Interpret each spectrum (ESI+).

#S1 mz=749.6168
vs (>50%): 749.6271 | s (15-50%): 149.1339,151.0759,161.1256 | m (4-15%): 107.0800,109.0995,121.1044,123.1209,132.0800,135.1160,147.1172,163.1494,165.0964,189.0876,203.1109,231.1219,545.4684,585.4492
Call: Tentative composition C53H81O2+. This ion alone may not settle the call. Elutes at 7.8 min. CE 20.

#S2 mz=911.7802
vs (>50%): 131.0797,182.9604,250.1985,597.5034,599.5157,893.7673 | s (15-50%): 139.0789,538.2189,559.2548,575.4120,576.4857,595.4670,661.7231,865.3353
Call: The ion is C57H103N2O6+. This ion alone may not settle the call. Elutes at 8.0 min. CE 20.

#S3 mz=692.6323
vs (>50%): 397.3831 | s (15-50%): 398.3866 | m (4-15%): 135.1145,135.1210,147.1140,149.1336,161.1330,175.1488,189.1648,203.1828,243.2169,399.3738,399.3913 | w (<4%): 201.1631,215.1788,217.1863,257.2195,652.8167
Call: Tentatively SE 29:1/18:3, CCC=CCC=CCC=CCCCCCCCC(=O)OC1CCC2(C)C(=CCC3C2CCC2(C)C(C(C)CCC(CC)C(C)C)CCC32)C1 or a related isomer (C47H78O2, [M+NH4]+). Class: Steroids and steroid derivatives. This scan alone may not settle the call. Elutes at 9.0 min. CE 20.
Candidates for C47H78O2 [M+NH4]+, with the chance of each: SE 29:1/18:3, CCC=CCC=CCC=CCCCCCCCC(=O)OC1CCC2(C)C(=CCC3C2CCC2(C)C(C(C)CCC(CC)C(C)C)CCC32)C1 (30%) | CCCCCC=CCC=CCC=CCCCCC(=O)OC1CCC2(C)C(=CCC3C2CCC2(C)C(C(C)CCC(CC)C(C)C)CCC32)C1 (13%) | CCC=CCC=CCC=CCCCCCCCCC(=O)OC1CCC2(C)C(=CCC3C2CCC2(C)C(C(C)CCC(C)C(C)C)CCC32)C1 (8%) | something else (49%)
Peak assignments: 149.1336 = C11H17+ | 161.1330 = C12H17+ | 175.1488 = C13H19+ | 189.1648 = C14H21+ | 397.3831 = C29H49+

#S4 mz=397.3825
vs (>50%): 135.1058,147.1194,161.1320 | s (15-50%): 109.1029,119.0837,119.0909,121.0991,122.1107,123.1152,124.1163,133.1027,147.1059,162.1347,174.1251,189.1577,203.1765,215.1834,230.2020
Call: The ion is C29H49+. Possibly formed in the source. Much of the strong signal is not assigned to this ion. Elutes at 9.0 min. CE 20.

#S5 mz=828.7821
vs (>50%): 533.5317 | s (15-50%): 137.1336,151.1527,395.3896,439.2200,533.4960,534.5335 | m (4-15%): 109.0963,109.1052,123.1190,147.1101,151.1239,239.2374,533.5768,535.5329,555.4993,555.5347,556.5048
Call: Small ions: 151.1239 C9H15N2+, 137.1336 C10H17+. Formula: undetermined. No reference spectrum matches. Elutes at 9.1 min. CE 20.

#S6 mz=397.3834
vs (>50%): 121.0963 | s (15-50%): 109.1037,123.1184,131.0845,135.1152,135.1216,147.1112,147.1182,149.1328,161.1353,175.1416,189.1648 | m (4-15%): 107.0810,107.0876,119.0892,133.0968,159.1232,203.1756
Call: Tentative composition C29H49+. Possibly formed in the source. Much of the strong signal is not assigned to this ion. Elutes at 9.4 min. CE 20.

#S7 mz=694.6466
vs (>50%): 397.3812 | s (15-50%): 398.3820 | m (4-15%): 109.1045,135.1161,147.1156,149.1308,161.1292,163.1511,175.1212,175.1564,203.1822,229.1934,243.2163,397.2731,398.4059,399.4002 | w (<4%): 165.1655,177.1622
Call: Likely formula C47H80O2 ([M+NH4]+, ion C47H84NO2+). Class: Steroids and steroid derivatives. Elutes at 9.4 min. CE 20.
Candidates for C47H80O2 [M+NH4]+, with the chance of each: SE 29:1/18:2, CCCCCC=CCC=CCCCCCCCC(=O)OC1CCC2(C)C(=CCC3C2CCC2(C)C(C(C)CCC(CC)C(C)C)CCC32)C1 (21%) | CCCCCCC=CC=CCCCCCCCC(=O)OC1CCC2(C)C(=CCC3C2CCC2(C)C(C(C)CCC(CC)C(C)C)CCC32)C1 (10%) | CC=C(CCC(C)C1CCC2C3CC=C4CC(OC(=O)CCCCCCCC=CCCCCCCCC)CCC4(C)C3CCC12C)C(C)C (8%) | CCCCCCCCCC=CCCCCCCCC(=O)OC1CCC2(C)C(=CCC3C2CCC2(C)C(C(C)C=CC(C)C(C)C)CCC32)C1 (8%) | CCCCCCCCCC=CC=CCCCCCC(=O)OC1CCC2(C)C(=CCC3C2CCC2(C)C(C(C)CCC(C)C(C)C)CCC32)C1 (4%) | something else (49%)
Peak assignments: 135.1161 = C10H15+ | 147.1156 = C11H15+ | 229.1934 = C17H25+ | 397.3812 = C29H49+ | 399.4002 = C29H51+

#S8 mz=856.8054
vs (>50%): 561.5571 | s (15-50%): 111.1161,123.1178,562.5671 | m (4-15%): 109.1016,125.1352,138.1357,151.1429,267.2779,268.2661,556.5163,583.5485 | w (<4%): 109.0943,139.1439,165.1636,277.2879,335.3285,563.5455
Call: Small ions: 123.1178 C9H15+, 111.1161 C8H15+, 109.1016 C8H13+. Formula: undetermined. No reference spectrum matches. Elutes at 9.6 min. CE 20.

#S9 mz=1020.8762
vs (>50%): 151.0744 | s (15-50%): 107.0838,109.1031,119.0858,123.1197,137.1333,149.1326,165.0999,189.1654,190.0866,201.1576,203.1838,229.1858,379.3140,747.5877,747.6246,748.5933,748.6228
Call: Small ions: 149.1326 C11H17+, 137.1333 C10H17+, 119.0858 C9H11+. Formula: undetermined. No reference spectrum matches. Elutes at 9.7 min. CE 20.

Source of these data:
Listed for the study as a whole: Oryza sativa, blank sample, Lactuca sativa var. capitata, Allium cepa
Mass spectrometer: Waters Xevo G2 Q-Tof
Run details: tissue: leaf, stem; organism: Valerianella locusta; growth med: soil (promix and vermiculite)
Title: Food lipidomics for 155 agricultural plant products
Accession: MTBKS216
